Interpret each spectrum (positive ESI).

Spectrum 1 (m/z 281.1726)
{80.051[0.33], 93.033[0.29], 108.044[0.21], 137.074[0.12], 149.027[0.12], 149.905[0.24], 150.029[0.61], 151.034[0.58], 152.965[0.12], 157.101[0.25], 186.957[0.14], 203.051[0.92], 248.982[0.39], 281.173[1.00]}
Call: Best ion formula, uncertain: C16H25O4+. This spectrum alone may not be enough to confirm it. Some main peaks are unassigned, so the spectrum may be mixed. Retention 1053 s.

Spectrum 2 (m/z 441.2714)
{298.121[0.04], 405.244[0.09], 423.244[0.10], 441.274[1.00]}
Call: Best ion formula, uncertain: C24H38N2NaO4+. Another ion of the same compound would help confirm this. Retention 1053 s.

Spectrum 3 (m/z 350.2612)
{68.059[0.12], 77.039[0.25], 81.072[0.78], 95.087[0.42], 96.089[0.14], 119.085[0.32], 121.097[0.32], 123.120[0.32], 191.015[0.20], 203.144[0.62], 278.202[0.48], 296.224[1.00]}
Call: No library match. No confident formula. Fragments with one fitting formula: 119.085 C9H11+, 95.087 C7H11+, 77.039 C6H5+. Retention 1054 s.

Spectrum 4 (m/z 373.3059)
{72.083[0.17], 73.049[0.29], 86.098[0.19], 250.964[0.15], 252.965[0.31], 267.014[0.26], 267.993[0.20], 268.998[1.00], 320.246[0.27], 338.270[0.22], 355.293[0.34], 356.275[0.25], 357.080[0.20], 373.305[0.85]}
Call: Best ion formula, uncertain: C20H41N2O4+. Some main peaks are unassigned, so the spectrum may be mixed. Retention 1054 s.

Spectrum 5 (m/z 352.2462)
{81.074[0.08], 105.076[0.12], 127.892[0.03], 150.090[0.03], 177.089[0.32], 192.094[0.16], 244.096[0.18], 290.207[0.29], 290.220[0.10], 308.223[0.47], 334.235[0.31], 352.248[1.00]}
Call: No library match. No confident formula. Precursor loses H2O to 334.235. Retention 1055 s.

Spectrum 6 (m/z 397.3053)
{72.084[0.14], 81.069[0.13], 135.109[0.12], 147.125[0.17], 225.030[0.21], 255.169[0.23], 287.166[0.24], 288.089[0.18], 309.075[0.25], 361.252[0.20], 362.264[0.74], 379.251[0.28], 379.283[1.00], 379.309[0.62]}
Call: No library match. No confident formula. Fragments with one fitting formula: 147.125 C5H15N4O+. Retention 1055 s.

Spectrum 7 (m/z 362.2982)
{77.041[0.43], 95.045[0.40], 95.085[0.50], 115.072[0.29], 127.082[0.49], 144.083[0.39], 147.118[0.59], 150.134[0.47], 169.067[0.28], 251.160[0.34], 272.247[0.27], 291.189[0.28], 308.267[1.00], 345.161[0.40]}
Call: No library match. No confident formula. Precursor loses 3 H2O to 308.267. Fragments with one fitting formula: 95.085 C7H11+. Retention 1056 s.

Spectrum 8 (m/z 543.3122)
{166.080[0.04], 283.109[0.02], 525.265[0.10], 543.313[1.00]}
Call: Best ion formula, uncertain: C26H48NaO10+. Another ion of the same compound would help confirm this. Retention 1057 s.

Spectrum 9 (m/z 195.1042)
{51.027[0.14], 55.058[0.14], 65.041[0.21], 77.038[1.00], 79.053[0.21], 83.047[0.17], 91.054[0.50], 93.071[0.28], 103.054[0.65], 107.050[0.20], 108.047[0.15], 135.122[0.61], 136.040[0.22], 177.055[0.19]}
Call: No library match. No confident formula. Retention 1058 s.

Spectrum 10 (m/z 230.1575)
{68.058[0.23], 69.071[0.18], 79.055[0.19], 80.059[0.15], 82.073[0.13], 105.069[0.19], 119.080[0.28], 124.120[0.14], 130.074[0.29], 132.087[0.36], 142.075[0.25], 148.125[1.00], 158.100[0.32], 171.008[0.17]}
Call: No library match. No confident formula. Fragments with one fitting formula: 69.071 C5H9+. Retention 1058 s.

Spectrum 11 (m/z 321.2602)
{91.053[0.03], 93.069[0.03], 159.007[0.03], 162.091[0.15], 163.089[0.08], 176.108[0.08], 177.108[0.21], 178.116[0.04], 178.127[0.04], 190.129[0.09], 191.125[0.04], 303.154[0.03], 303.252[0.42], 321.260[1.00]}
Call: Best ion formula, uncertain: C20H34NO2+. The selected precursor is its M+1 isotope peak. Retention 1058 s.

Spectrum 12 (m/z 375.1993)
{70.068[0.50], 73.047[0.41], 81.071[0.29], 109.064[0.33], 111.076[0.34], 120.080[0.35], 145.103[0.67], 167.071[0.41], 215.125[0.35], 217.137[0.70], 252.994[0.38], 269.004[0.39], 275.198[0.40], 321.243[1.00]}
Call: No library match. No confident formula. Fragments with one fitting formula: 120.080 C8H10N+. Retention 1059 s.

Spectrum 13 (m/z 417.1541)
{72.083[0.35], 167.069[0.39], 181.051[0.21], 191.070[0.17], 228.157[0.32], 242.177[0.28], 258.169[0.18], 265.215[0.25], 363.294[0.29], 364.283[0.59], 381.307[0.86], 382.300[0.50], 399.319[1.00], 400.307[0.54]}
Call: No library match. No confident formula. Retention 1059 s.

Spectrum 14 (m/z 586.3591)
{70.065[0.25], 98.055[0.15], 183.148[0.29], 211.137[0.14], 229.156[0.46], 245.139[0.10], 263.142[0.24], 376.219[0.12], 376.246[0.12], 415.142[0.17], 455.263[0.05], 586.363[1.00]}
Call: Best ion formula, uncertain: C30H52NO10+. This spectrum alone may not be enough to confirm it. Retention 1060 s.

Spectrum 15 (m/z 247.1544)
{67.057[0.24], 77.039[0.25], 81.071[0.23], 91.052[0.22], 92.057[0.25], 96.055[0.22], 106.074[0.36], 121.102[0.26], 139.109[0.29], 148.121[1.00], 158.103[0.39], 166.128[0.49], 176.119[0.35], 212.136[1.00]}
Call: Best ion formula, uncertain: C12H23O5+. Another ion of the same compound would help confirm this. Some main peaks are unassigned, so the spectrum may be mixed. Retention 1060 s.

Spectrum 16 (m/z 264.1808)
{55.056[0.19], 69.072[0.43], 79.055[0.26] C6H7+, 81.070[0.21] C6H9+, 93.069[0.16] C7H9+, 95.086[0.38] C7H11+, 97.062[0.11], 97.103[0.20], 121.064[0.07] C8H9O+, 121.101[0.34] C9H13+, 139.111[1.00] C9H15O+, 157.122[0.21] C9H17O2+, 191.003[0.09], 229.126[0.14]}
Call: Best ion formula, uncertain: C12H26NO5+. Another ion of the same compound would help confirm this. Retention 1061 s.

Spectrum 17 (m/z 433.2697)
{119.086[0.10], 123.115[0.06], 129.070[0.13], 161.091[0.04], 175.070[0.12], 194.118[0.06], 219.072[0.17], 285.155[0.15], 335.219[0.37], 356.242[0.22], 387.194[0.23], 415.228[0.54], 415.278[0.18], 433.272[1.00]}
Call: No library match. No confident formula. Fragments with one fitting formula: 129.070 C10H9+, 119.086 C9H11+. Retention 1061 s.

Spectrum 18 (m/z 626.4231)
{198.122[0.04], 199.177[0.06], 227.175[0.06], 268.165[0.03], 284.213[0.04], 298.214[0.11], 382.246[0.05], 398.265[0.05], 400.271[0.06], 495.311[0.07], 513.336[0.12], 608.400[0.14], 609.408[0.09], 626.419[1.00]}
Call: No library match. No confident formula. Retention 1063 s.

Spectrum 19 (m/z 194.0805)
{55.936[0.15], 72.937[0.12], 77.040[0.28], 78.037[0.19], 80.049[0.21] C5H6N+, 102.033[0.15] C7H4N+ (C3H8O3 lost), 104.048[0.10], 107.049[0.40] C7H7O+ (C3H5NO2 lost), 124.037[0.60], 135.044[0.56] C8H7O2+ (C2H5NO lost), 138.054[0.09] C7H8NO2+ (C3H4O lost), 148.040[0.95] C8H6NO2+ (C2H6O lost), 151.060[0.09], 166.050[1.00] C8H8NO3+ (C2H4 lost)}
Call: C10H12NO3+; most likely C10H11NO3 as [M+H]+. No structure assigned. Retention 1063 s.

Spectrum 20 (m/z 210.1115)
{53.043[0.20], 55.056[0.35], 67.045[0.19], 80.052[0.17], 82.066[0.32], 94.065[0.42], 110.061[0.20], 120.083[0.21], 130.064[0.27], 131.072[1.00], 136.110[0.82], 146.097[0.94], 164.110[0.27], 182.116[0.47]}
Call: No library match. No confident formula. Precursor loses CO to 182.116, C2H2O3 to 136.110. Fragments with one fitting formula: 146.097 C10H12N+, 110.061 C6H8NO+, 94.065 C6H8N+, 82.066 C5H8N+. Retention 1064 s.

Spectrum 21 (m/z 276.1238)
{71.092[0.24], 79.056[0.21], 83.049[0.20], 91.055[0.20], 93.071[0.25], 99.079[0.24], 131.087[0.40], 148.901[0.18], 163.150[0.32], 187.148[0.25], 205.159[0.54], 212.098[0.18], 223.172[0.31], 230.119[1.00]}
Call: C15H18NO4+; most likely C15H17NO4 as [M+H]+. No structure assigned. Some main peaks are unassigned, so the spectrum may be mixed. Retention 1064 s.

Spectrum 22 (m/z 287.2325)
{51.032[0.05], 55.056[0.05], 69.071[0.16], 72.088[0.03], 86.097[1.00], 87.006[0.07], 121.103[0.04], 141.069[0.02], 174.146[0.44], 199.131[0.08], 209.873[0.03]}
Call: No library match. No confident formula. Fragments with one fitting formula: 86.097 C5H12N+, 69.071 C5H9+. Retention 1064 s.

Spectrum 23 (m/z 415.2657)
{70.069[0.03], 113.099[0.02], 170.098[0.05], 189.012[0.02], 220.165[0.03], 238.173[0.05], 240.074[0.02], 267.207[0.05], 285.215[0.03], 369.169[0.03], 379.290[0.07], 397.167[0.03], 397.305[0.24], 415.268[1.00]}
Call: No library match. No confident formula. Precursor loses HCl to 379.290. Fragments with one fitting formula: 170.098 C12H12N+. Retention 1064 s.

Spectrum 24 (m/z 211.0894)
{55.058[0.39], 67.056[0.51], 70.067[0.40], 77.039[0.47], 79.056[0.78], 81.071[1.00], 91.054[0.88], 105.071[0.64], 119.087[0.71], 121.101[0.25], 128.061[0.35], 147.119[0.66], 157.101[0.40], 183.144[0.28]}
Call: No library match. No confident formula. Fragments with one fitting formula: 121.101 C9H13+, 105.071 C8H9+, 91.054 C7H7+, 81.071 C6H9+, 77.039 C6H5+. Retention 1065 s.

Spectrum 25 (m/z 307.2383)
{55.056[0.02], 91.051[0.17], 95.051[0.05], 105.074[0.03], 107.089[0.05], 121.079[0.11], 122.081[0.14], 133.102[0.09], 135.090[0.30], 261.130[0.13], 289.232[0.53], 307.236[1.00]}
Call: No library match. No confident formula. Fragments with one fitting formula: 133.102 C10H13+. Retention 1067 s.

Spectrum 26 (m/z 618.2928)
{70.065[0.11] C4H8N+, 120.085[0.05], 217.133[0.05] C13H17N2O+, 243.165[0.13], 243.177[0.07], 245.131[0.07], 263.139[1.00] C14H19N2O3+, 293.122[0.06], 308.080[0.06], 410.208[0.55] C23H28N3O4+, 425.219[0.26], 600.333[0.23], 618.289[0.09] C33H40N5O7+ precursor, 618.299[0.26] C33H40N5O7+ precursor}
Call: Best ion formula, uncertain: C33H40N5O7+. This scan alone may not settle the call. Retention 1067 s.

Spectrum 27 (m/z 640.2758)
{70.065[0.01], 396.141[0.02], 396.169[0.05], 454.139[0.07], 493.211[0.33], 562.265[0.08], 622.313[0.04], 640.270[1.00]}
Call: Best ion formula, uncertain: C33H39N5NaO7+. Another ion of the same compound would help confirm this. Retention 1068 s.

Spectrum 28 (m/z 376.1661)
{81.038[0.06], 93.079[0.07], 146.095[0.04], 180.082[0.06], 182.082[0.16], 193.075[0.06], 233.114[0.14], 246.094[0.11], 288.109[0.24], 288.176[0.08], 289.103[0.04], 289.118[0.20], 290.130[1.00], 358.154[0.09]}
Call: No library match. Ranked ion formulas (unconfirmed): C19H23FN3O4+ (score 0.62, explains 80%). The first would be C19H22FN3O4 as [M+H]+. If C19H23FN3O4+: main product ions: 358.154 C19H21FN3O3+, 289.118 C15H17N2O4+, 288.176 C18H23FNO+, 246.094 C14H13FNO2+, 180.082 C10H11FNO+. Retention 1069 s.

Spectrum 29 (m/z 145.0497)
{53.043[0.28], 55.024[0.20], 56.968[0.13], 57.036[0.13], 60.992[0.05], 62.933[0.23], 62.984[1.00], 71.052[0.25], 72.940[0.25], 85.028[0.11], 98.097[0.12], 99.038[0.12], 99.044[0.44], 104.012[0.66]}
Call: Best ion formula, uncertain: C6H9O4+. This spectrum alone may not be enough to confirm it. Some main peaks are unassigned, so the spectrum may be mixed. Retention 1070 s.

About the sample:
Source given for the study: vinegar
Mass spectrometer: Agilent 5977B,  TripleTOF5600
Material: commercial vinegar
Dataset: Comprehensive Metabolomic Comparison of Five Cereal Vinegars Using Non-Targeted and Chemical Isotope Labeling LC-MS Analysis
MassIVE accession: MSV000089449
